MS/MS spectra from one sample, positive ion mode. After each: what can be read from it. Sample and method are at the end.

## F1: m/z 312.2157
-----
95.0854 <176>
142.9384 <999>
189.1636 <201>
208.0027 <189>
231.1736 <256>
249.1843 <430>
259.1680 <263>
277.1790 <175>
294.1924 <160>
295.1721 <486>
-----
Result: Best ion formula, uncertain: C17H30NO4+. Eluted at 18.9 min.

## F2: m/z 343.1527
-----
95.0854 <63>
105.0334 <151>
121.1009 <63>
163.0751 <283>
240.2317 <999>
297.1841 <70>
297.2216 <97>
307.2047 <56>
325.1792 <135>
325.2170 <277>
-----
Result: Low-mass fragments fit 121.1009 C9H13+, 95.0854 C7H11+. Formula: undetermined. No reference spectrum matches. Eluted at 19.0 min.

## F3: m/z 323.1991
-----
62.9818 <207>
181.1010 <129> "C14H13+"
193.1011 <136> "C15H13+"
195.1166 <104> "C15H15+"
223.1478 <111> "C17H19+"
277.1947 <130> "C21H25+ (loss of CH2O2)"
279.1738 <113> "C20H23O+ (loss of C2H4O)"
305.1542 <143>
305.1896 <320> "C22H25O+ (loss of H2O)"
323.1999 <999> "C22H27O2+ precursor"
-----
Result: Best ion formula, uncertain: C22H27O2+. Eluted at 19.1 min.

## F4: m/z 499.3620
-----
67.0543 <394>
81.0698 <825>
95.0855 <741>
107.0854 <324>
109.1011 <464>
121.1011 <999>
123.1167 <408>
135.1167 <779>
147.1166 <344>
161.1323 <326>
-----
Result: Candidate ion formulas, none certain: C28H51O7+ 0.65. The first would be C28H50O7 as [M+H]+. If C28H51O7+: main product ions: 161.1323 C12H17+, 147.1166 C11H15+, 135.1167 C10H15+, 123.1167 C9H15+, 121.1011 C9H13+, 109.1011 C8H13+, 107.0854 C8H11+, 95.0855 C7H11+, 81.0698 C6H9+, 67.0543 C5H7+. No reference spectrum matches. Eluted at 19.1 min.

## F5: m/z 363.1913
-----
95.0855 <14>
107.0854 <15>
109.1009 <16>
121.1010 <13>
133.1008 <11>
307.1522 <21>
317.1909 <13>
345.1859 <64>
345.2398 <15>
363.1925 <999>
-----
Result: Low-mass fragments fit 133.1008 C10H13+, 121.1010 C9H13+, 109.1009 C8H13+, 107.0854 C8H11+, 95.0855 C7H11+. Formula: undetermined. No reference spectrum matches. Eluted at 19.1 min.

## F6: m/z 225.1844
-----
81.0699 <489> "C6H9+"
95.0854 <836> "C7H11+"
109.1011 <799> "C8H13+"
123.1167 <611> "C9H15+"
165.1636 <718> "C12H21+ (loss of C2H4O2)"
169.1012 <706>
183.1168 <999>
189.1638 <661> "C14H21+ (loss of 2 H2O)"
207.1741 <583> "C14H23O+ (loss of H2O)"
225.1842 <495> "C14H25O2+ precursor"
-----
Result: Composition C14H25O2+; not identified further. Eluted at 19.1 min.

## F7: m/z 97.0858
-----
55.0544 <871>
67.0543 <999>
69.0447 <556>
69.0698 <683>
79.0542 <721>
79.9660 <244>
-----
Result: Formula: undetermined. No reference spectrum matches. Eluted at 19.2 min.

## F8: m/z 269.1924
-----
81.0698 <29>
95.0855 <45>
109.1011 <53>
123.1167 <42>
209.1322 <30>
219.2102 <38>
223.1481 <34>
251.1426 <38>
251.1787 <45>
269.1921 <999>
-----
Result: Low-mass fragments fit 123.1167 C9H15+, 109.1011 C8H13+, 95.0855 C7H11+, 81.0698 C6H9+. Formula: undetermined. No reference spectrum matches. Eluted at 19.3 min.

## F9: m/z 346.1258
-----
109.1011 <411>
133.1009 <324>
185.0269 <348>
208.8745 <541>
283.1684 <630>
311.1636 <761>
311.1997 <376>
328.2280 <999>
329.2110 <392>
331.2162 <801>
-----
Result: Composition C12H29NO4PS2+; not identified further. This ion alone may not settle the call. Eluted at 19.3 min.

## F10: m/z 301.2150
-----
109.1011 <136> "C8H13+"
121.1010 <143> "C9H13+"
131.0854 <129> "C10H11+"
135.1166 <119> "C10H15+"
255.1739 <102> "C18H23O+ (loss of C2H6O)"
255.2102 <137> "C19H27+ (loss of CH2O2)"
283.1683 <228>
283.2049 <158> "C20H27O+ (loss of H2O)"
287.1634 <113>
301.2149 <999> "C20H29O2+ precursor"
-----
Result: Composition C20H29O2+; not identified further. Eluted at 19.4 min.

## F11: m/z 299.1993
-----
55.0544 <179> "C4H7+"
57.0700 <414> "C4H9+"
83.0855 <225> "C6H11+"
101.0960 <339> "C6H13O+"
199.0730 <234> "C11H12NaO2+"
239.1792 <135> "C18H23+ (loss of H5NaO2)"
253.1945 <177>
281.1527 <159>
281.1894 <233>
299.1995 <999> "C18H28NaO2+ precursor"
-----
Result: Best ion formula, uncertain: C18H28NaO2+. This ion alone may not settle the call. Eluted at 19.4 min.

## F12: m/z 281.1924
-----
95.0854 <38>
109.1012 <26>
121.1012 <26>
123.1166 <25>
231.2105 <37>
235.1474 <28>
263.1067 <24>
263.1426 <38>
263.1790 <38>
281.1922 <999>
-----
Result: Low-mass fragments fit 123.1166 C9H15+, 121.1012 C9H13+, 109.1012 C8H13+, 95.0854 C7H11+. Formula: undetermined. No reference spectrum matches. Eluted at 19.4 min.

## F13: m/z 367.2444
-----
59.0492 <60> "C3H7O+"
95.0855 <54> "C7H11+"
163.0962 <53> "C7H15O4+"
183.0991 <238> "C8H16NaO3+"
195.0992 <63> "C9H16NaO3+"
197.1148 <212> "C9H18NaO3+"
321.2216 <50>
349.1780 <53>
349.2174 <239>
367.2446 <999> "C19H36NaO5+ precursor"
-----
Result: Ion C19H36NaO5+, likely [M+Na]+ of C19H36O5; structure open. Eluted at 19.6 min.

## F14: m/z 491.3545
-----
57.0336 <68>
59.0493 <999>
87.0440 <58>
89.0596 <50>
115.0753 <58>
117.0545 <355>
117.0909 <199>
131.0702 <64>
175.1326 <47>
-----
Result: Low-mass fragments fit 117.0545 C5H9O3+, 89.0596 C4H9O2+, 87.0440 C4H7O2+, 59.0493 C3H7O+, 57.0336 C3H5O+. Candidate ion formulas, none certain: C30H51O3S+ 0.20; C26H51O8+ 0.08. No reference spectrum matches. Eluted at 19.7 min.

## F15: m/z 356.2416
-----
147.0804 <56> "C10H11O+"
149.0597 <40> "C9H9O2+"
177.0909 <999> "C11H13O2+ (piece *Cc1cc2c(cc1CCC)OCO2)"
240.0274 <61>
338.2200 <64>
-----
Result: Likely Piperonyl butoxide, CCCCOCCOCCOCc1cc2c(cc1CCC)OCO2 (C19H30O5, [M+NH4]+). Class: Benzodioxoles. Eluted at 19.7 min.
Ranked candidates for C19H30O5 [M+NH4]+: Piperonyl butoxide, CCCCOCCOCCOCc1cc2c(cc1CCC)OCO2 89%; other 11%

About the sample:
Acquired on: Q Exactive HF
Sample: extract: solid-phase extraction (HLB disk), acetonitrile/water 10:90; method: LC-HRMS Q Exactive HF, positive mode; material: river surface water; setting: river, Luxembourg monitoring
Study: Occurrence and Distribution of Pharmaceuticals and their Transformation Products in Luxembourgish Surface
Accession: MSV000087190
